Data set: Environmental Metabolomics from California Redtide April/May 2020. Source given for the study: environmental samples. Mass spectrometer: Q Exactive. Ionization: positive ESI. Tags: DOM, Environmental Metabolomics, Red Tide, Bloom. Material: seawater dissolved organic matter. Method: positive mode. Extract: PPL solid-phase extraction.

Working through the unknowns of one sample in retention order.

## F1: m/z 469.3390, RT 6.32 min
81.034/5 "C5H5O+"
86.097/47 "C5H12N+"
116.071/3
120.081/4
130.086/31 "C6H12NO2+"
146.118/9 "C7H16NO2+"
183.149/15 "C10H19N2O+"
199.181/18 "C11H23N2O+"
211.144/11 "C11H19N2O2+"
220.955/3
227.175/15 "C12H23N2O2+"
243.170/100 "C12H23N2O3+"
356.255/3
Result: C24H45N4O5+; most likely C24H44N4O5 as [M+H]+. No structure assigned.

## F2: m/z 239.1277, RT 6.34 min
85.029/8 "C4H5O2+"
95.086/25 "C7H11+"
97.065/5 "C6H9O+"
105.070/8 "C8H9+"
107.086/8 "C8H11+"
109.101/93 "C8H13+"
119.086/10 "C9H11+"
123.080/6 "C8H11O+"
125.060/20 "C7H9O2+"
125.096/9 "C8H13O+"
131.085/4 "C10H11+"
137.096/11 "C9H13O+"
139.075/94 "C8H11O2+"
145.101/8 "C11H13+ (C2H6O4 lost)"
147.080/9 "C10H11O+ (C3H8O3 lost)"
147.117/20 "C11H15+ (C2H4O4 lost)"
153.091/13 "C9H13O2+ (C4H6O2 lost)"
156.093/5
161.096/13 "C11H13O+ (C2H6O3 lost)"
161.132/5 "C12H17+ (CH2O4 lost)"
165.091/38 "C10H13O2+ (C3H6O2 lost)"
171.117/13
179.106/9 "C11H15O2+ (C2H4O2 lost)"
189.127/30
203.143/31
221.117/7 "C13H17O3+ (H2O lost)"
221.153/100
239.127/5 "C13H19O4+ (precursor)"
Result: Composition C13H19O4+; not identified further.

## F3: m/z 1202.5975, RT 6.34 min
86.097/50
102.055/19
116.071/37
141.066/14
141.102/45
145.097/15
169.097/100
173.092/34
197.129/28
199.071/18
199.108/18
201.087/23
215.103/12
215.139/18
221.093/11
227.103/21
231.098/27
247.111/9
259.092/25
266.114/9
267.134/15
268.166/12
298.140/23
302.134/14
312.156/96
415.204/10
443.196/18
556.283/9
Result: By mass alone: 173.092 C7H13N2O3+, 169.097 C8H13N2O2+, 145.097 C6H13N2O2+, 141.102 C7H13N2O+, 141.066 C6H9N2O2+, 116.071 C5H10NO2+, 102.055 C4H8NO2+, 86.097 C5H12N+. No confident formula. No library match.

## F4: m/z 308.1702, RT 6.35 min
86.097/3
87.045/81 "C4H7O2+"
101.060/95 "C5H9O2+"
105.055/6 "C4H9O3+"
119.071/100 "C5H11O3+"
155.070/40 "C8H11O3+"
173.081/28 "C8H13O4+"
187.096/11 "C9H15O4+"
191.091/10 "C8H15O5+"
205.107/28 "C9H17O5+"
259.118/5 "C12H19O6+ (CH7NO lost)"
Result: Tentatively COC(=O)CC(C)OC(=O)CC(C)OC(=O)CC(C)O (C13H22O7, [M+NH4]+). Likely class: Carboxylic acids and derivatives.
Ranked candidates for C13H22O7 [M+NH4]+: COC(=O)CC(C)OC(=O)CC(C)OC(=O)CC(C)O 51%; something else 49%

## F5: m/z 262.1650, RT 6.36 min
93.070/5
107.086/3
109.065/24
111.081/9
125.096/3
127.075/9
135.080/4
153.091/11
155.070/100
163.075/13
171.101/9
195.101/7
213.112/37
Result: C12H24NO5+; most likely C12H20O5 as [M+NH4]+. No structure assigned. Much of the strong signal is not assigned to this ion.

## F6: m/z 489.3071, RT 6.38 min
84.045/3
84.081/3
86.097/34 "C5H12N+"
98.061/10 "C5H8NO+"
104.053/5
116.071/4
120.081/100 "C8H10N+"
126.055/5 "C6H8NO2+"
130.086/4
146.118/40 "C7H16NO2+"
169.134/66 "C9H17N2O+"
180.102/6 "C10H14NO2+"
183.149/6 "C10H19N2O+"
185.165/5 "C10H21N2O+"
197.129/58 "C10H17N2O2+"
211.144/5 "C11H19N2O2+"
213.160/4 "C11H21N2O2+"
217.134/98 "C13H17N2O+"
233.165/5 "C14H21N2O+"
243.170/6 "C12H23N2O3+"
245.129/58 "C14H17N2O2+"
277.156/9
293.186/47 "C16H25N2O3+"
344.197/15 "C19H26N3O3+"
358.213/3
390.239/42 "C21H32N3O4+ (C5H9NO lost)"
489.310/38 "C26H41N4O5+ (precursor)"
Result: Tentative composition C26H41N4O5+.

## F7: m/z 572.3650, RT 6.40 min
84.045/19 "C4H6NO+"
86.097/60 "C5H12N+"
116.071/100 "C5H10NO2+"
120.081/7 "C8H10N+"
143.118/12 "C7H15N2O+"
146.118/26 "C7H16NO2+"
171.113/9 "C8H15N2O2+"
187.108/11 "C8H15N2O3+"
197.093/5 "C9H13N2O3+"
197.128/6 "C10H17N2O2+"
199.180/9 "C11H23N2O+"
211.144/11 "C11H19N2O2+"
215.103/17 "C9H15N2O4+"
215.138/8 "C10H19N2O3+"
227.175/7 "C12H23N2O2+"
229.155/18 "C11H21N2O3+"
239.139/5 "C12H19N2O3+"
243.134/9 "C11H19N2O4+"
243.170/4 "C12H23N2O3+"
257.113/26 "C11H17N2O5+"
257.149/9 "C12H21N2O4+"
259.202/7 "C13H27N2O3+"
296.161/5 "C14H22N3O4+"
314.171/41 "C14H24N3O5+"
328.150/16 "C14H22N3O6+"
328.187/10 "C15H26N3O5+"
399.260/6 "C19H35N4O5+"
427.257/6
Result: C27H50N5O8+; most likely C27H49N5O8 as [M+H]+. No structure assigned.

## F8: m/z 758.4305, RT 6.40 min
84.045/9 "C4H6NO+"
86.097/44 "C5H12N+"
102.055/16 "C4H8NO2+"
116.071/30 "C5H10NO2+"
136.076/11 "C8H10NO+"
141.066/36 "C6H9N2O2+"
146.118/10 "C7H16NO2+"
173.092/43 "C7H13N2O3+"
185.165/8 "C10H21N2O+"
201.087/100 "C8H13N2O4+"
201.123/27 "C9H17N2O3+"
215.139/7 "C10H19N2O3+"
227.104/9
227.139/16 "C11H19N2O3+"
229.118/15 "C10H17N2O4+"
253.082/13 "C11H13N2O5+"
255.134/23 "C12H19N2O4+"
272.124/24 "C11H18N3O5+"
300.155/15 "C13H22N3O5+"
326.171/12 "C15H24N3O5+"
330.130/27 "C13H20N3O7+"
401.165/20
429.199/13
455.214/8
468.209/13
472.240/15
500.235/18 "C21H34N5O9+"
613.319/7 "C27H45N6O10+"
Result: Tentative composition C34H60N7O12+.

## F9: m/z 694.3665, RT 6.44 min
84.045/22 "C4H6NO+"
86.097/49 "C5H12N+"
98.061/12 "C5H8NO+"
102.055/39 "C4H8NO2+"
116.071/40 "C5H10NO2+"
120.081/11 "C8H10N+"
129.066/6 "C5H9N2O2+"
136.076/75 "C8H10NO+"
141.066/7 "C6H9N2O2+"
146.060/10 "C9H8NO+"
146.118/23 "C7H16NO2+"
183.113/6 "C9H15N2O2+"
184.133/17 "C10H18NO2+"
197.129/26 "C10H17N2O2+"
211.144/75 "C11H19N2O2+"
215.139/7 "C10H19N2O3+"
225.124/10 "C11H17N2O3+"
229.155/100 "C11H21N2O3+"
239.139/55 "C12H19N2O3+"
243.134/8 "C11H19N2O4+"
257.150/39 "C12H21N2O4+"
265.118/78 "C13H17N2O4+"
293.113/24 "C14H17N2O5+"
309.181/12 "C16H25N2O4+"
354.166/11 "C16H24N3O6+"
368.182/41 "C17H26N3O6+"
386.192/37 "C17H28N3O7+"
521.262/9 "C25H37N4O8+"
Result: C33H52N5O11+; most likely C33H51N5O11 as [M+H]+. No structure assigned.

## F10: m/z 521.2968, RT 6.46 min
86.097/100 "C5H12N+"
102.055/7 "C4H8NO2+"
116.071/9 "C5H10NO2+"
120.081/56 "C8H10N+"
130.086/22 "C6H12NO2+"
136.076/21 "C8H10NO+"
146.118/27 "C7H16NO2+"
169.097/7 "C8H13N2O2+"
180.102/37 "C10H14NO2+"
183.113/11 "C9H15N2O2+"
201.124/34 "C9H17N2O3+"
203.119/7 "C12H15N2O+"
215.139/30 "C10H19N2O3+"
217.098/27 "C12H13N2O2+"
217.136/10
229.118/25 "C10H17N2O4+"
235.145/9 "C13H19N2O2+"
243.134/23 "C11H19N2O4+"
243.171/7 "C12H23N2O3+"
245.186/11 "C12H25N2O3+"
249.123/13 "C13H17N2O3+"
249.160/8 "C14H21N2O2+"
259.202/9 "C13H27N2O3+"
263.139/6 "C14H19N2O3+"
277.118/26 "C14H17N2O4+"
277.155/27 "C15H21N2O3+"
279.170/7 "C15H23N2O3+"
293.186/12 "C16H25N2O3+"
Result: C26H41N4O7+; most likely C26H40N4O7 as [M+H]+. No structure assigned.

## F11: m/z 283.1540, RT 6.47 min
79.055/24 "C6H7+"
81.071/27 "C6H9+"
93.070/29 "C7H9+"
95.050/31 "C6H7O+"
105.070/27 "C8H9+"
107.086/71 "C8H11+"
109.065/27 "C7H9O+"
111.081/25 "C7H11O+"
113.060/33 "C6H9O2+"
115.039/100 "C5H7O3+"
123.081/30 "C8H11O+"
125.096/88 "C8H13O+"
131.086/32 "C10H11+"
145.101/32 "C11H13+"
163.112/26 "C11H15O+"
173.096/25 "C12H13O+"
181.086/49 "C10H13O3+"
181.122/36 "C11H17O2+"
187.112/26 "C13H15O+ (C2H8O4 lost)"
191.107/29 "C12H15O2+ (C3H8O3 lost)"
205.122/39 "C13H17O2+ (C2H6O3 lost)"
209.116/43 "C12H17O3+ (C3H6O2 lost)"
223.132/82 "C13H19O3+ (C2H4O2 lost)"
233.117/29 "C14H17O3+ (CH6O2 lost)"
247.133/26 "C15H19O3+ (2 H2O lost)"
251.128/74 "C14H19O4+ (CH4O lost)"
265.143/42
283.152/47 "C15H23O5+ (precursor)"
Result: C15H23O5+; most likely C15H22O5 as [M+H]+. No structure assigned.

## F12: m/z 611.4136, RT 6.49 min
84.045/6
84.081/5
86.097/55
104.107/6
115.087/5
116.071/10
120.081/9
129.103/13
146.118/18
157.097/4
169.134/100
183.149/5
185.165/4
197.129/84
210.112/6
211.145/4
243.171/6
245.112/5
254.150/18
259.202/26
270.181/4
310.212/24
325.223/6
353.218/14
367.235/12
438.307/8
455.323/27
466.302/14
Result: By mass alone: 169.134 C9H17N2O+, 146.118 C7H16NO2+, 129.103 C6H13N2O+, 120.081 C8H10N+, 116.071 C5H10NO2+, 115.087 C5H11N2O+, 104.107 C5H14NO+, 86.097 C5H12N+. No confident formula. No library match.

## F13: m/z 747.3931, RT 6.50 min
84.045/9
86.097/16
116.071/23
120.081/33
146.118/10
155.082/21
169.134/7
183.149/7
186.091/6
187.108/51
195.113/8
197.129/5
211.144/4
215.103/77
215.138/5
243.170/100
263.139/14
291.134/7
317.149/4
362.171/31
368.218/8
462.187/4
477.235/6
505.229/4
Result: By mass alone: 169.134 C9H17N2O+, 155.082 C7H11N2O2+, 146.118 C7H16NO2+, 120.081 C8H10N+, 116.071 C5H10NO2+, 86.097 C5H12N+, 84.045 C4H6NO+. No confident formula. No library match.

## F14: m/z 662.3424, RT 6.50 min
84.045/30 "C4H6NO+"
86.097/56 "C5H12N+"
102.055/10 "C4H8NO2+"
104.053/28 "C4H10NS+"
104.107/8 "C5H14NO+"
116.071/100 "C5H10NO2+"
120.081/10 "C8H10N+"
146.118/29 "C7H16NO2+"
172.116/38 "C9H18NS+"
180.102/8 "C10H14NO2+"
181.061/15 "C8H9N2O3+"
195.076/7 "C9H11N2O3+"
213.087/24 "C9H13N2O4+"
215.139/20 "C10H19N2O3+"
217.137/97 "C10H21N2OS+"
227.103/30 "C10H15N2O4+"
229.155/16 "C11H21N2O3+"
243.134/9 "C11H19N2O4+"
245.112/11 "C14H17N2S+"
245.132/40
255.097/28 "C11H15N2O5+"
257.150/16 "C12H21N2O4+"
273.108/19 "C11H17N2O6+"
275.160/17 "C12H23N2O5+"
277.155/22 "C15H21N2O3+"
386.191/9 "C17H28N3O7+"
388.190/26 "C17H30N3O5S+"
400.208/20 "C18H30N3O7+"
Result: C29H52N5O10S+; most likely C29H51N5O10S as [M+H]+. No structure assigned.

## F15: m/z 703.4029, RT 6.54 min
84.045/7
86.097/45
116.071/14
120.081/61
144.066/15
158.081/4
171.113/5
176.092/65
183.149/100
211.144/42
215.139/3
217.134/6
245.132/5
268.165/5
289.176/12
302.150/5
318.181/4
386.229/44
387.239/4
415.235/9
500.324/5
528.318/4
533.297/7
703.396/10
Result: By mass alone: 171.113 C8H15N2O2+, 144.066 C6H10NO3+, 120.081 C8H10N+, 116.071 C5H10NO2+, 86.097 C5H12N+, 84.045 C4H6NO+. No confident formula. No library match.

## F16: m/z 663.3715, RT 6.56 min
84.045/16 "C4H6NO+"
86.097/100 "C5H12N+"
98.060/12 "C5H8NO+"
116.071/52 "C5H10NO2+"
120.081/33 "C8H10N+"
143.118/12 "C7H15N2O+"
146.118/23 "C7H16NO2+"
186.091/9 "C12H12NO+"
200.139/8 "C9H18N3O2+"
218.118/9 "C13H16NO2+"
228.134/11 "C10H18N3O3+"
231.113/22 "C13H15N2O2+"
245.129/70 "C14H17N2O2+"
259.107/27 "C14H15N2O3+"
262.119/11 "C13H16N3O3+"
263.139/40 "C14H19N2O3+"
273.124/17 "C15H17N2O3+"
288.134/8 "C15H18N3O3+"
316.129/9 "C16H18N3O4+"
330.145/22 "C17H20N3O4+"
331.201/10 "C19H27N2O3+"
373.150/10
387.165/37 "C14H28KN4O6+"
405.177/18
458.240/9
472.255/9
490.266/27
518.261/11
Result: Tentative composition C32H56KN4O8+. Another ion of the same compound would help confirm this.

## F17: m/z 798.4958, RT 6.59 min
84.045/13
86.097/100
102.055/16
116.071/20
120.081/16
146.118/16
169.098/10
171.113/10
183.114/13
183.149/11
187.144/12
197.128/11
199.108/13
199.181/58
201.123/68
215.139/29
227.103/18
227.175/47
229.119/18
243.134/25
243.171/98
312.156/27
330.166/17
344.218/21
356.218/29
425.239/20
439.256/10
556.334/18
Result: By mass alone: 171.113 C8H15N2O2+, 169.098 C8H13N2O2+, 146.118 C7H16NO2+, 120.081 C8H10N+, 116.071 C5H10NO2+, 102.055 C4H8NO2+, 86.097 C5H12N+, 84.045 C4H6NO+. No confident formula. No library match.

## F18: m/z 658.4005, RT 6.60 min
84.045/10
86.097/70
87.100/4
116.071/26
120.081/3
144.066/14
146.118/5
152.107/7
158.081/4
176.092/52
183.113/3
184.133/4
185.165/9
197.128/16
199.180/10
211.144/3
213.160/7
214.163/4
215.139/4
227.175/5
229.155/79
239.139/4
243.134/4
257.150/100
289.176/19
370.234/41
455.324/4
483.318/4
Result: By mass alone: 152.107 C9H14NO+, 146.118 C7H16NO2+, 144.066 C6H10NO3+, 116.071 C5H10NO2+, 86.097 C5H12N+, 84.045 C4H6NO+. No confident formula. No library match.

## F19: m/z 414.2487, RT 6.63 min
83.050/3
125.060/14 "C7H9O2+"
163.112/23 "C11H15O+"
181.122/100 "C11H17O2+"
347.185/4
Result: C21H36NO7+; most likely C21H32O7 as [M+NH4]+. No structure assigned.
